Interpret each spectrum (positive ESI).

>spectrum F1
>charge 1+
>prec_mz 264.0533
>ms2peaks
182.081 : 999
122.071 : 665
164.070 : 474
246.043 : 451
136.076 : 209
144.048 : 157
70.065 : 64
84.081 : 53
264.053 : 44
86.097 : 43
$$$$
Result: Ion formula probably C9H14NO6S+. (p = 0.56). RT 27 s.
Peaks: m/z 70.065 C4H8N+; m/z 84.081 C5H10N+; m/z 86.097 C5H12N+; m/z 136.076 C8H10NO+; m/z 144.048 C6H10NOS+; m/z 164.070 C9H10NO2+ loss of H4O4S; m/z 182.081 C9H12NO3+ loss of H2O3S; m/z 246.043 C9H12NO5S+ loss of H2O; m/z 264.053 C9H14NO6S+ (precursor)

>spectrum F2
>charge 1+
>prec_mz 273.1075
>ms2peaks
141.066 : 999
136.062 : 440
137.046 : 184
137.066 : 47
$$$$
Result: Precursor loses C5H8O4 to 141.066. By mass alone: 141.066 C6H9N2O2+, 137.046 C5H5N4O+, 136.062 C5H6N5+. Commonly read as 136.062 (protonated adenine), though other structures fit. RT 20 s.

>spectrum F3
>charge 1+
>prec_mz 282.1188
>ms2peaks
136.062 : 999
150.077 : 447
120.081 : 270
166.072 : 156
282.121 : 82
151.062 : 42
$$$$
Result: C11H16N5O4+; most likely C11H15N5O4 as [M+H]+. No structure assigned. Likely class: Purine nucleosides. (p = 0.80). RT 29 s.
Peaks: m/z 120.081 C8H10N+; m/z 136.062 C5H6N5+; m/z 150.077 C6H8N5+; m/z 151.062 C6H7N4O+; m/z 166.072 C6H8N5O+; m/z 282.121 C11H16N5O4+ (precursor)

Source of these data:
Organism or sample type: Mus musculus
Mass spectrometer: Q Exactive
Preparation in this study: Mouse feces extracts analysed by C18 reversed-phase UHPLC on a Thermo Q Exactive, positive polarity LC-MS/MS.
Medium: low-fat diet
Material: feces
Genotype: wild type
Project: SEED - Fpr1
